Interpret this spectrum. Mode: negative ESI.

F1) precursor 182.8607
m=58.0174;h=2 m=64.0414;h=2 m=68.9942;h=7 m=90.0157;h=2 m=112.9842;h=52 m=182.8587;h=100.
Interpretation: Likely inorganic or metal-containing ion. This scan alone may not settle the call. Estimated probability 0.78. The spectrum may be mixed. RT = 30.0 min CE 21.5.

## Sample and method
Sample origin: Solanum lycopersicum
MS platform: Thermo Q Exactive Plus Orbitrap
Strain: Moneymaker
Extract: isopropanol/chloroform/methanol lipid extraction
Method: C30 reversed phase, negative mode
Treatment: hypoxia (48 h waterlogging)
Material: roots
Run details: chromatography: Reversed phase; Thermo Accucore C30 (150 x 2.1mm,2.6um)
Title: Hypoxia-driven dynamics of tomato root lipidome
